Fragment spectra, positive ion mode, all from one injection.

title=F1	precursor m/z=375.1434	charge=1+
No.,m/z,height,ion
1,85.029,83,C4H5O2+
2,97.029,146,C5H5O2+
3,115.039,52,C5H7O3+
4,137.060,999,C8H9O2+
5,191.070,47,C11H11O3+
6,216.077,47,
7,243.088,571,
8,265.086,63,C17H13O3+
9,277.084,35,
10,285.096,134,C13H17O7+ loss of C7H6
11,309.112,45,C19H17O4+ loss of CH6O3
12,339.110,70,
13,357.120,259,
$$$$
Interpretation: Best ion formula, uncertain: C20H23O7+. Retention 127 s.

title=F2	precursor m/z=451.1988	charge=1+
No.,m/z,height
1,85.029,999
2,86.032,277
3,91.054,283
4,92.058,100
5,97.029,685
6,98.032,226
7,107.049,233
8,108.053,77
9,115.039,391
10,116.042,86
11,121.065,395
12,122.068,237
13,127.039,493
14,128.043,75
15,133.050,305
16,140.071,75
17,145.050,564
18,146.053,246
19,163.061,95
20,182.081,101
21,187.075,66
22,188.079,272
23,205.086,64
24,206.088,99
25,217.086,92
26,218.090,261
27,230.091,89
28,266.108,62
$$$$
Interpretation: Low-mass fragments fit 127.039 C6H7O3+, 115.039 C5H7O3+, 97.029 C5H5O2+, 91.054 C7H7+, 85.029 C4H5O2+. Commonly read as 91.054 (benzyl or tropylium), though other structures fit. Retention 96 s.

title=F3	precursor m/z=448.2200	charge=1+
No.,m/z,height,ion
1,100.974,34,
2,107.049,166,C7H7O+
3,109.990,31,
4,121.065,999,C8H9O+
5,130.050,141,
6,145.050,50,C6H9O4+
7,145.920,36,
8,203.789,34,
9,213.017,73,
10,258.104,35,
11,281.352,32,
12,309.768,33,
13,374.084,37,
14,404.800,41,
15,448.215,57,precursor
$$$$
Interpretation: Best ion formula, uncertain: C20H34NO10+. A better scan would help confirm this. Retention 130 s.

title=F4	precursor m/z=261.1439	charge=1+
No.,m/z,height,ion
1,84.045,531,C4H6NO+
2,86.097,690,C5H12N+
3,98.984,115,
4,102.055,132,C4H8NO2+
5,106.029,36,
6,109.028,37,
7,127.039,36,
8,129.066,93,C5H9N2O2+
9,132.102,784,C6H14NO2+
10,141.065,70,C6H9N2O2+
11,193.061,52,
12,197.128,999,C10H17N2O2+ loss of CH2O2 + H2O
13,198.131,40,
14,225.124,77,C11H17N2O3+ loss of 2 H2O
15,243.133,739,C11H19N2O4+ loss of H2O
16,244.138,41,
$$$$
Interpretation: [M+H]+ of C11H20N2O5; a weak lead is Glu-Leu, CC(C)CC(NC(=O)C(N)CCC(=O)O)C(=O)O or something close to it. Class: Carboxylic acids and derivatives. Retention 43 s.
Chance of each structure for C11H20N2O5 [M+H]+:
Glu-Leu, CC(C)CC(NC(=O)C(N)CCC(=O)O)C(=O)O 41%
not listed 59%

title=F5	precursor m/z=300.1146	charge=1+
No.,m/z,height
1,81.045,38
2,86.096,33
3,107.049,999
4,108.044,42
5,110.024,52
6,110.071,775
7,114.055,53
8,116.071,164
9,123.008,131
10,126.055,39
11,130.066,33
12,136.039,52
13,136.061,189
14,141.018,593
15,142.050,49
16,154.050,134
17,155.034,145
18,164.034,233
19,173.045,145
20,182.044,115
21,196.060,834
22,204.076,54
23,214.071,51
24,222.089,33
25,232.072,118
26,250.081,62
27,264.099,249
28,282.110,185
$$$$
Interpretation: Low-mass fragments fit 114.055 C5H8NO2+. Retention 65 s.

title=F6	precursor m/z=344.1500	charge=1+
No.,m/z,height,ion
1,86.097,63,
2,94.065,44,
3,107.050,38,
4,112.076,65,
5,114.055,999,
6,116.071,50,
7,122.061,42,
8,137.898,34,
9,138.102,256,
10,156.066,54,C7H10NO3+
11,170.082,49,C8H12NO3+
12,175.073,31,
13,182.093,380,
14,185.092,61,
15,200.139,43,
16,201.143,42,
17,214.071,60,C9H12NO5+
18,232.081,43,
19,232.118,72,
20,238.119,35,
21,276.109,67,
22,298.920,31,
23,344.146,37,precursor
$$$$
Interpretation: Best ion formula, uncertain: C19H22NO5+. The call may need more than this one scan. Retention 94 s.

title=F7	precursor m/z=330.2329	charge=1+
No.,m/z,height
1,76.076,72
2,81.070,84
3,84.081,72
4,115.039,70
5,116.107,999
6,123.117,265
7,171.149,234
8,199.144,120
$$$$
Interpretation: Low-mass fragments fit 123.117 C9H15+, 116.107 C6H14NO+, 115.039 C5H7O3+, 84.081 C5H10N+, 81.070 C6H9+, 76.076 C3H10NO+. Retention 128 s.

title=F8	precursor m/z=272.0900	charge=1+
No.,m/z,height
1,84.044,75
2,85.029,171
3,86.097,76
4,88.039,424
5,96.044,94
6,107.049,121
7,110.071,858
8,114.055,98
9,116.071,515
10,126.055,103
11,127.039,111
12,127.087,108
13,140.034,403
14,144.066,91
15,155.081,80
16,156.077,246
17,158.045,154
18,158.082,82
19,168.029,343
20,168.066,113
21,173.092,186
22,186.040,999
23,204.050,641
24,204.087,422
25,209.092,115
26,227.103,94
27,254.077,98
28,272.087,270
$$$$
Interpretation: The ion is C13H15NNaO4+. This ion alone may not settle the call. Retention 36 s.

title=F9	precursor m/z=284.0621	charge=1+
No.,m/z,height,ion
1,85.029,65,C4H5O2+
2,88.022,386,C3H6NS+
3,105.070,45,C8H9+
4,107.049,33,
5,110.021,32,
6,122.009,999,C3H8NS2+
7,137.060,38,
8,138.063,44,
9,152.057,48,C5H14NS2+
10,178.059,110,
11,266.138,136,
$$$$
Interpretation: [M+H]+ of C9H17NO5S2, probably CN(C)C(=S)SC1OC(CO)C(O)C(O)C1O. Class: Organooxygen compounds. Retention 50 s.
Chance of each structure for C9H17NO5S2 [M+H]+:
CN(C)C(=S)SC1OC(CO)C(O)C(O)C1O 70%
not listed 30%

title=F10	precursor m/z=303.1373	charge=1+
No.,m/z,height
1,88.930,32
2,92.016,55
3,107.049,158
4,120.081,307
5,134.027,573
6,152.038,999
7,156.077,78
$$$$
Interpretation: Ranked ion formulas (unconfirmed): C13H23N2O4S+ 0.80. Top candidate: [M+H]+ of C13H22N2O4S. If C13H23N2O4S+: peaks explained: 152.038 C4H10NO3S+, 134.027 C4H8NO2S+, 120.081 C8H10N+, 107.049 C7H7O+, 92.016 C2H6NOS+. Retention 84 s.

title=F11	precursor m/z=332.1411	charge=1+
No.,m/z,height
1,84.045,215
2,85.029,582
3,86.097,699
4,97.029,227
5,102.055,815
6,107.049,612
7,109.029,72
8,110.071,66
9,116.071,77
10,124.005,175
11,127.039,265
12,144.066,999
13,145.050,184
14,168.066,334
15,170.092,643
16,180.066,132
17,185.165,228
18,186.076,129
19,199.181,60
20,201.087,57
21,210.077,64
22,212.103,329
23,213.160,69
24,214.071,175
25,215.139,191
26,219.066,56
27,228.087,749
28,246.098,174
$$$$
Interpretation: Low-mass fragments fit 144.066 C6H10NO3+, 116.071 C5H10NO2+, 109.029 C6H5O2+, 102.055 C4H8NO2+, 97.029 C5H5O2+, 86.097 C5H12N+, 85.029 C4H5O2+, 84.045 C4H6NO+. Commonly read as 86.097 (leucine or isoleucine immonium), 84.045 (glutamate or glutamine fragment), though other structures fit. Retention 43 s.

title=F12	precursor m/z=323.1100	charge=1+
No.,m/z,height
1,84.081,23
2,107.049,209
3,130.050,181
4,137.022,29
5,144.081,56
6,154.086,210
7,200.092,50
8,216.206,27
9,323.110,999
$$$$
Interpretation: Low-mass fragments fit 144.081 C10H10N+, 130.050 C5H8NO3+, 84.081 C5H10N+. Ranked ion formulas (unconfirmed): C12H23N2O4S2+ 0.20. Retention 76 s.

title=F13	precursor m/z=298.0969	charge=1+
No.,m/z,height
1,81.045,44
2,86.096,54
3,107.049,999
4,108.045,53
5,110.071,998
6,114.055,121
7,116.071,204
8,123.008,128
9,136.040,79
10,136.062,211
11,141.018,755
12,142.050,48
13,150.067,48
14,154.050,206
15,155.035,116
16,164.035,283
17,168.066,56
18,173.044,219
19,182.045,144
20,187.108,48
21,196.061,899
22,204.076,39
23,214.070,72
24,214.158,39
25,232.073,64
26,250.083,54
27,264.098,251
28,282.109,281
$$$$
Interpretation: Low-mass fragments fit 168.066 C8H10NO3+, 136.062 C5H6N5+, 116.071 C5H10NO2+, 114.055 C5H8NO2+, 110.071 C5H8N3+, 108.045 C6H6NO+, 107.049 C7H7O+, 86.096 C5H12N+. Commonly read as 136.062 (protonated adenine), 110.071 (histidine immonium), though other structures fit. Retention 66 s.

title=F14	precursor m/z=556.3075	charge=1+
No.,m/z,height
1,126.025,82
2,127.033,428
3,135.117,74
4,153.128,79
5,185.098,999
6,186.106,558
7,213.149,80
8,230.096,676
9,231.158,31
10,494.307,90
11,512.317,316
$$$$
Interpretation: Precursor loses CO2 to 512.317. Low-mass fragments fit 153.128 C10H17O+, 135.117 C10H15+. Retention 149 s.

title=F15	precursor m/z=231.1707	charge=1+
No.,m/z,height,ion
1,86.097,999,C5H12N+
2,118.086,32,
3,132.102,109,C6H14NO2+ loss of C5H9NO
4,185.165,68,C10H21N2O+ loss of CH2O2
5,231.171,142,precursor
$$$$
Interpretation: [M+H]+ of C11H22N2O3; a weak lead is H-Ile-Val-OH, CCC(C)C(N)C(=O)NC(C(=O)O)C(C)C or something close to it. Class: Carboxylic acids and derivatives. Retention 59 s.
Chance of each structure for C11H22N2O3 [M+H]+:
H-Ile-Val-OH, CCC(C)C(N)C(=O)NC(C(=O)O)C(C)C 51%
Leucylvaline, CC(C)CC(N)C(=O)NC(C(=O)O)C(C)C 6%
not listed 43%

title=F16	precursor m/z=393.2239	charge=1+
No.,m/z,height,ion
1,86.097,475,C5H12N+
2,100.112,54,C6H14N+
3,107.049,73,C7H7O+
4,114.091,784,C6H12NO+
5,124.039,80,C6H6NO2+
6,128.107,927,C7H14NO+
7,160.097,33,
8,227.176,115,C12H23N2O2+
9,230.140,53,C11H20NO4+
10,231.171,247,C11H23N2O3+
11,273.181,999,C13H25N2O4+
12,287.097,67,
13,309.181,200,C16H25N2O4+ loss of CH8O4
$$$$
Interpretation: Ion C17H33N2O8+, likely [M+H]+ of C17H32N2O8; structure open. Retention 132 s.

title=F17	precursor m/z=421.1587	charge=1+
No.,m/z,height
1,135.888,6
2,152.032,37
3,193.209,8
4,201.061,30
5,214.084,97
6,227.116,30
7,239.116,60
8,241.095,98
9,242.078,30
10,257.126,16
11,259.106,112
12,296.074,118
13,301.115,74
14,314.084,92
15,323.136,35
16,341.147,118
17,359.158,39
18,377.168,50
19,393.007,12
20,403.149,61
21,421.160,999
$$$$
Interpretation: Precursor loses H2O to 403.149, CO2 to 377.168, C6H10O5 to 259.106, C6H12O6 to 241.095. Ranked ion formulas (unconfirmed): C18H26N2NaO8+ 0.51. Top candidate: [M+Na]+ of C18H26N2O8. If C18H26N2NaO8+: fragment formulas: 403.149 C18H24N2NaO7+, 377.168 C17H26N2NaO6+, 359.158 C17H24N2NaO5+, 341.147 C17H22N2NaO4+, 314.084 C11H17NNaO8+, 301.115 C14H18N2NaO4+, 296.074 C11H15NNaO7+, 259.106 C12H16N2NaO3+, 257.126 C13H18N2NaO2+, 242.078 C12H13NNaO3+, 241.095 C12H14N2NaO2+, 239.116 C13H16N2NaO+, 227.116 C12H16N2NaO+, 214.084 C11H13NNaO2+, 201.061 C5H13O8+, 152.032 C5H7NNaO3+. Retention 72 s.

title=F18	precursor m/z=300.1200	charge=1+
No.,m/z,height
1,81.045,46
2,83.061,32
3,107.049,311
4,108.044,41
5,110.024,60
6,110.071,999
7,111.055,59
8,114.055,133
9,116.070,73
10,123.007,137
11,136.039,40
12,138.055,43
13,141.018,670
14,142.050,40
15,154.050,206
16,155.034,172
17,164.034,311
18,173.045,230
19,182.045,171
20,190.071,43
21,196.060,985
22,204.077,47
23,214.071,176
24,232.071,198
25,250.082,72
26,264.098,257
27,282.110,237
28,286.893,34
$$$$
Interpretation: Precursor loses H2O to 282.110, 2 H2O to 264.098. Ranked ion formulas (unconfirmed): C12H18N3O6+ 0.67. Top candidate: [M+H]+ of C12H17N3O6. If C12H18N3O6+: assigned ions: 264.098 C12H14N3O4+, 250.082 C11H12N3O4+, 232.071 C11H10N3O3+, 214.071 C9H12NO5+, 204.077 C10H10N3O2+, 196.060 C9H10NO4+, 190.071 C7H12NO5+, 182.045 C8H8NO4+, 173.045 C7H9O5+, 164.034 C8H6NO3+, 155.034 C7H7O4+, 154.050 C7H8NO3+, 141.018 C6H5O4+, 138.055 C7H8NO2+, 136.039 C7H6NO2+, 116.070 C5H10NO2+, 114.055 C5H8NO2+, 111.055 C5H7N2O+, 110.071 C5H8N3+, 110.024 C5H4NO2+, 108.044 C6H6NO+, 107.049 C7H7O+, 81.045 C4H5N2+. Retention 72 s.

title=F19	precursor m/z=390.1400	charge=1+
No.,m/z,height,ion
1,107.049,134,C7H7O+
2,152.057,999,C5H6N5O+
3,258.099,149,C12H12N5O2+
$$$$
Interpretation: [M+H]+ of C17H19N5O6; best candidate, uncertain: O=c1[nH]c(NCc2ccc(O)cc2)nc2c1ncn2C1OC(CO)C(O)C1O. Retention 59 s.
Chance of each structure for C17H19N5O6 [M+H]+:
O=c1[nH]c(NCc2ccc(O)cc2)nc2c1ncn2C1OC(CO)C(O)C1O 65%
not listed 35%

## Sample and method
Source: Cucumis melo
Acquired on: Q Exactive
Study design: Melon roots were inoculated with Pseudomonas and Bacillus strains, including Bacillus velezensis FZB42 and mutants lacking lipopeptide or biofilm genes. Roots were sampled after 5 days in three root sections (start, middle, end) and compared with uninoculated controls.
This injection: time: 5 days; material: root, start section
Project: bacterized roots
Accession: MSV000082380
